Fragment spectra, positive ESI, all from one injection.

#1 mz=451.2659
81.070 3 C6H9+
95.049 2 C6H7O+
95.085 3 C7H11+
107.085 3 C8H11+
125.096 4 C8H13O+
137.060 3 C8H9O2+
235.094 3 C11H16NaO4+
251.126 14 C12H20NaO4+
291.156 5 C15H24NaO4+ (C8H16O3 lost)
309.167 19 C15H26NaO5+ (C8H14O2 lost)
335.182 9 C17H28NaO5+ (C6H12O2 lost)
393.225 5 C20H34NaO6+ (C3H6O lost)
433.256 7 C23H38NaO6+ (H2O lost)
451.267 100 precursor
Likely formula C23H40O7 ([M+Na]+, ion C23H40NaO7+). This scan alone may not settle the call. RT = 261 s

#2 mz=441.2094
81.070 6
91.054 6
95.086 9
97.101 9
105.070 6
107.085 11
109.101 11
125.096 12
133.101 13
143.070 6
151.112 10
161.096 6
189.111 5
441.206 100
Small ions: 151.112 C10H15O+, 143.070 C7H11O3+, 133.101 C10H13+, 125.096 C8H13O+, 109.101 C8H13+, 107.085 C8H11+, 105.070 C8H9+, 97.101 C7H13+, 95.086 C7H11+, 91.054 C7H7+, 81.070 C6H9+. Commonly read as 91.054 (benzyl or tropylium), though other structures fit. Tentative formulas, best first: C26H33O4S+ (92% of fragment height); C20H34NaO9+ (92% of fragment height). RT = 265 s

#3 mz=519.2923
93.070 13 C7H9+
95.085 10 C7H11+
107.085 14 C8H11+
119.085 10 C9H11+
123.081 11 C8H11O+
125.096 21 C8H13O+
127.112 11 C8H15O+
133.101 9 C10H13+
135.080 9 C9H11O+
149.096 11 C10H13O+
163.112 14 C11H15O+
363.215 11 C19H32NaO5+ (C8H12O3 lost)
461.291 15 C27H41O6+ (H3NaO2 lost)
519.293 100 precursor
Likely formula C27H44O8 ([M+Na]+, ion C27H44NaO8+). RT = 279 s.
Possible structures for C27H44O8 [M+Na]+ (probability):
  muristerone a, CC(C)CCC(O)C(C)(O)C1CCC2(O)C3=CC(=O)C4(O)CC(O)C(O)CC4(C)C3C(O)CC12C: 0.07
  CC(C)(O)CCC(O)C(C)(O)C1CCC2(O)C3=CC(=O)C4(O)CC(O)C(O)CC4(C)C3CCC12C: 0.06
  Turkesterone, CC(C)(O)CCC(O)C(C)(O)C1CCC2(O)C3=CC(=O)C4CC(O)C(O)CC4(C)C3C(O)CC12C: 0.06
  none of these: 0.81

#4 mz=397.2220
55.055 28 C4H7+
67.055 31 C5H7+
83.086 28 C6H11+
97.101 84 C7H13+
98.104 40
107.086 26 C8H11+
125.096 100 C8H13O+
126.099 59
171.101 18 C9H15O3+
189.112 74 C9H17O4+
190.115 54
227.128 21 C12H19O4+ (C9H14O3 lost)
228.131 32
246.142 18
Ion formula probably C21H33O7+. RT = 278 s

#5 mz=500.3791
57.034 7 C3H5O+
59.050 100 C3H7O+
115.075 4
117.091 39 C6H13O2+
175.133 13 C9H19O3+
233.175 4
[M+NH4]+ of C24H50O9, probably PPG (8), CC(O)COC(C)COC(C)COC(C)COC(C)COC(C)COC(C)COC(C)CO. Class: Organooxygen compounds. RT = 274 s.
Possible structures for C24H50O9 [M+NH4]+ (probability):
  PPG (8), CC(O)COC(C)COC(C)COC(C)COC(C)COC(C)COC(C)COC(C)CO: 0.72
  CC(O)COC(C)COC(C)COC(C)COCC(C)OCC(C)OCC(C)OCC(C)O: 0.06
  none of these: 0.22

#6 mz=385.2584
67.055 63 C5H7+
71.086 52 C5H11+
81.070 35 C6H9+
93.070 35 C7H9+
95.086 100 C7H11+
97.101 43 C7H13+
99.080 39 C6H11O+
109.101 91 C8H13+
125.096 42 C8H13O+
139.112 32 C9H15O+
155.107 33 C9H15O2+
173.118 53 C9H17O3+
229.143 41 C12H21O4+ (C9H16O2 lost)
293.211 75 C18H29O3+ (C3H8O3 lost)
Tentatively the lipid MG 18:3;O2 (C21H36O6, [M+H]+). RT = 267 s

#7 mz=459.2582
83.086 21 C6H11+
91.054 25 C7H7+
97.101 50 C7H13+
107.085 34 C8H11+
109.101 37 C8H13+
125.096 73 C8H13O+
133.101 100 C10H13+
151.112 56 C10H15O+
161.096 29 C11H13O+
179.107 21 C11H15O2+
189.112 48 C9H17O4+
215.127 30 C11H19O4+
227.128 28 C12H19O4+
459.260 22 precursor
Ion formula probably C23H39O9+. RT = 269 s

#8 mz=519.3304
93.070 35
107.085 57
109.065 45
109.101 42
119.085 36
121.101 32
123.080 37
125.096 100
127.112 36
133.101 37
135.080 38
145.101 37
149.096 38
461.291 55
Small ions: 149.096 C10H13O+, 145.101 C11H13+, 135.080 C9H11O+, 133.101 C10H13+, 127.112 C8H15O+, 125.096 C8H13O+, 123.080 C8H11O+, 121.101 C9H13+, 119.085 C9H11+, 109.101 C8H13+, 109.065 C7H9O+, 107.085 C8H11+, 93.070 C7H9+. Tentative formulas, best first: C30H47O7+ (100% of fragment height). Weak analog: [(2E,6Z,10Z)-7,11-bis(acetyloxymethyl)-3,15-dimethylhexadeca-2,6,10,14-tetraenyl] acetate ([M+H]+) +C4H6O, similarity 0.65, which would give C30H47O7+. RT = 277 s

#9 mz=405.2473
71.049 24 C4H7O+
81.070 25 C6H9+
97.101 68 C7H13+
107.086 40 C8H11+
109.065 29 C7H9O+
125.096 100 C8H13O+
137.060 28 C8H9O2+
149.096 28 C10H13O+
153.091 29 C9H13O2+
189.112 66 C9H17O4+
217.143 28 C11H21O4+ (C9H16O4 lost)
227.128 27 C12H19O4+ (C8H18O4 lost)
245.139 27 C12H21O5+ (C8H16O3 lost)
387.239 54
Ion formula probably C20H37O8+. RT = 268 s

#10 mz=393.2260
93.070 12 C7H9+
95.086 11 C7H11+
99.044 17 C5H7O2+
107.085 13 C8H11+
109.065 12 C7H9O+
121.101 11 C9H13+
123.080 11 C8H11O+
125.096 15 C8H13O+
127.112 16 C8H15O+
149.096 12 C10H13O+
155.106 12 C9H15O2+
163.112 12 C11H15O+
349.234 11 C19H34NaO4+ (CO2 lost)
393.224 100 precursor
Likely formula C20H34O6 ([M+Na]+, ion C20H34NaO6+). RT = 270 s

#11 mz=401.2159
55.055 27 C4H7+
69.070 14 C5H9+
83.086 100 C6H11+
97.101 57 C7H13+
107.086 13 C8H11+
111.080 41 C7H11O+
125.096 60 C8H13O+
157.086 16 C8H13O3+
171.102 8 C9H15O3+
175.096 43 C8H15O4+
189.112 36 C9H17O4+
213.112 13 C11H17O4+ (C9H16O4 lost)
227.128 15 C12H19O4+ (C8H14O4 lost)
401.217 30 precursor
Ion formula probably C20H33O8+. RT = 262 s

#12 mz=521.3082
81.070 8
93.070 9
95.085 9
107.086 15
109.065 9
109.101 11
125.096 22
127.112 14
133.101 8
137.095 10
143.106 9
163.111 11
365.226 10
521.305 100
Small ions: 143.106 C8H15O2+, 127.112 C8H15O+, 125.096 C8H13O+, 109.101 C8H13+, 109.065 C7H9O+, 107.086 C8H11+, 95.085 C7H11+, 93.070 C7H9+, 81.070 C6H9+. RT = 268 s

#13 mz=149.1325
67.055 10 C5H7+ (C6H10 lost)
69.070 7 C5H9+ (C6H8 lost)
79.054 13 C6H7+ (C5H10 lost)
81.070 31 C6H9+ (C5H8 lost)
91.054 7 C7H7+ (C4H10 lost)
93.070 40 C7H9+ (C4H8 lost)
95.049 4
95.086 5 C7H11+ (C4H6 lost)
105.033 100
107.085 39 C8H11+ (C3H6 lost)
121.065 3
121.101 18 C9H13+ (C2H4 lost)
131.085 5
149.132 70 precursor
Ion formula C11H17+; adduct and structure open. RT = 265 s

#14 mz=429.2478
55.055 28 C4H7+
71.049 33 C4H7O+
79.054 28 C6H7+
81.070 31 C6H9+
93.070 36 C7H9+
95.086 25 C7H11+
97.101 61 C7H13+
107.085 48 C8H11+
109.101 26 C8H13+
121.101 43 C9H13+
125.096 100 C8H13O+
139.112 23 C9H15O+
149.096 33 C10H13O+
189.112 50 C9H17O4+
Likely formula C22H36O8 ([M+H]+, ion C22H37O8+). RT = 274 s

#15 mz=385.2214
55.055 10 C4H7+
67.055 15 C5H7+
81.070 9 C6H9+
83.086 15 C6H11+
93.070 8 C7H9+
95.086 100 C7H11+
97.101 24 C7H13+
107.085 10 C8H11+
109.101 21 C8H13+
125.096 29 C8H13O+
173.117 8 C9H17O3+
189.112 16 C9H17O4+ (C11H16O3 lost)
293.211 11 C18H29O3+ (C2H4O4 lost)
385.221 20 precursor
Likely formula C20H32O7 ([M+H]+, ion C20H33O7+). This scan alone may not settle the call. RT = 271 s

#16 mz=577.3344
93.070 6 C7H9+
95.086 7 C7H11+
99.044 10 C5H7O2+
107.086 7 C8H11+
109.065 8 C7H9O+
125.096 12 C8H13O+
127.112 7 C8H15O+
149.097 7 C10H13O+
163.112 7 C11H15O+
193.120 8 C10H18NaO2+
363.213 11 C19H32NaO5+
461.252 10 C24H38NaO7+ (C6H12O2 lost)
519.293 8
577.333 100 precursor
Ion formula probably C30H50NaO9+. This scan alone may not settle the call. RT = 277 s

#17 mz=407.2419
67.055 9 C5H7+
81.070 13 C6H9+
93.070 11 C7H9+
95.049 10 C6H7O+
97.065 10 C6H9O+
107.049 15 C7H7O+
121.101 12 C9H13+
125.096 12 C8H13O+
145.101 15 C11H13+
153.091 12 C9H13O2+
163.111 16 C11H15O+
173.096 14 C12H13O+
191.106 11 C12H15O2+
407.241 100 precursor
Ion formula probably C23H35O6+. RT = 262 s

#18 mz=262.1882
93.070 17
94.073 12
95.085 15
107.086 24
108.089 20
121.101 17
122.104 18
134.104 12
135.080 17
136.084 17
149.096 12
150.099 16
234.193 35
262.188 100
Ion formula probably C17H25O2+. The selected precursor is its M+1 isotope peak. RT = 264 s

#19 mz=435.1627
93.070 2 C7H9+
95.085 1 C7H11+
107.086 2 C8H11+
109.065 2 C7H9O+
111.080 2 C7H11O+
125.096 3 C8H13O+
135.080 2 C9H11O+
145.101 2 C11H13+
163.112 2 C11H15O+
235.094 2 C11H16NaO4+
293.136 3 C14H22NaO5+ (C6H6O4 lost)
377.230 8
417.267 2
435.163 100 precursor
Ion formula probably C20H28NaO9+. RT = 270 s

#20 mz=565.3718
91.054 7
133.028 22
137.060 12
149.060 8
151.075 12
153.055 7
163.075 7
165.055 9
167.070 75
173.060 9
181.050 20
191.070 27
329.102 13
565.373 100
Small ions: 167.070 C9H11O3+, 153.055 C8H9O3+, 91.054 C7H7+. Tentative formulas, best first: C32H53O8+ (87% of fragment height). RT = 259 s

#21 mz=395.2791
69.034 38 C4H5O+
71.049 52 C4H7O+
93.070 37 C7H9+
99.044 51 C5H7O2+
107.085 44 C8H11+
123.080 38 C8H11O+
125.096 100 C8H13O+
127.112 80 C8H15O+
155.107 53 C9H15O2+
183.138 39 C11H19O2+
207.102 36 C12H15O3+ (C11H24O2 lost)
225.112 46 C12H17O4+ (C11H22O lost)
235.131 39
395.279 41 precursor
Likely formula C23H38O5 ([M+H]+, ion C23H39O5+). RT = 266 s

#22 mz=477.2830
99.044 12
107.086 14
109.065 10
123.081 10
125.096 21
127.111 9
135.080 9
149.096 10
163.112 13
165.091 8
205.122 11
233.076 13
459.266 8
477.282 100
Small ions: 165.091 C10H13O2+, 163.112 C11H15O+, 149.096 C10H13O+, 135.080 C9H11O+, 127.111 C8H15O+, 125.096 C8H13O+, 123.081 C8H11O+, 109.065 C7H9O+, 107.086 C8H11+, 99.044 C5H7O2+. RT = 278 s

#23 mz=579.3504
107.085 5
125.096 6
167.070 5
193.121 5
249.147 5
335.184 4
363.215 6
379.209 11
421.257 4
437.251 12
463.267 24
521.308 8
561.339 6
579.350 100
Losses from the precursor: H2O to 561.339. Small ions: 167.070 C9H11O3+, 125.096 C8H13O+, 107.085 C8H11+. RT = 276 s

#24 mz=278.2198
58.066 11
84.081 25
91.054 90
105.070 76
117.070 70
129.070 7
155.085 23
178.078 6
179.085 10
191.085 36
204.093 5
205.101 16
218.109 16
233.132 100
Small ions: 84.081 C5H10N+, 58.066 C3H8N+. Commonly read as 84.081 (lysine or pipecolate immonium), though other structures fit. RT = 265 s

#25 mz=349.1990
95.086 3 C7H11+
107.085 3 C8H11+
119.085 3 C9H11+
123.080 3 C8H11O+
133.062 12 C7H10NaO+
147.078 6 C8H12NaO+
163.073 7 C8H12NaO2+ (C10H18O3 lost)
163.112 3 C11H15O+ (C7H15NaO4 lost)
175.073 20 C9H12NaO2+ (C9H18O3 lost)
190.096 13
233.115 9 C12H18NaO3+ (C6H12O2 lost)
291.157 8 C15H24NaO4+ (C3H6O lost)
331.189 3
349.199 100 precursor
Ion formula probably C18H30NaO5+. RT = 261 s

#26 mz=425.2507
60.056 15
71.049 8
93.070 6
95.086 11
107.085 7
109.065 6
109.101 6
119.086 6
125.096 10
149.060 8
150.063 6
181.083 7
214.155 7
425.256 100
Small ions: 125.096 C8H13O+, 119.086 C9H11+, 109.101 C8H13+, 109.065 C7H9O+, 107.085 C8H11+, 95.086 C7H11+, 93.070 C7H9+, 71.049 C4H7O+. RT = 267 s

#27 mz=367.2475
81.070 50 C6H9+
95.049 49 C6H7O+
95.086 68 C7H11+
99.044 56 C5H7O2+
125.096 49 C8H13O+
151.112 50 C10H15O+
163.112 49 C11H15O+
205.122 60 C13H17O2+ (C8H18O3 lost)
223.132 57 C13H19O3+ (C8H16O2 lost)
251.126 67
275.200 100 C18H27O2+ (C3H8O3 lost)
293.211 57 C18H29O3+ (C3H6O2 lost)
335.090 57
367.249 61 precursor
Likely formula C21H34O5 ([M+H]+, ion C21H35O5+). This scan alone may not settle the call. RT = 270 s

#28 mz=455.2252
55.055 1 C4H7+
67.055 1 C5H7+
81.070 1 C6H9+
83.086 3 C6H11+
97.101 5 C7H13+
107.085 2 C8H11+
125.096 8 C8H13O+
135.080 1 C9H11O+
171.101 2 C9H15O3+
189.112 8 C9H17O4+
211.094 25 C9H16NaO4+
245.138 6 C12H21O5+
267.120 19 C12H20NaO5+ (C9H16O4 lost)
455.225 100 precursor
Ion formula probably C21H36NaO9+. RT = 274 s

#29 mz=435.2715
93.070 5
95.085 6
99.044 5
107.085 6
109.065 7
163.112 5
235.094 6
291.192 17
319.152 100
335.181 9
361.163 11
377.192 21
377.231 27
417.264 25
Small ions: 109.065 C7H9O+, 107.085 C8H11+, 99.044 C5H7O2+, 95.085 C7H11+, 93.070 C7H9+. Tentative formulas, best first: C23H40NaO6+ (75% of fragment height). RT = 260 s

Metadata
Source given for the study: environmental samples
Mass spectrometer: Q Exactive
Method: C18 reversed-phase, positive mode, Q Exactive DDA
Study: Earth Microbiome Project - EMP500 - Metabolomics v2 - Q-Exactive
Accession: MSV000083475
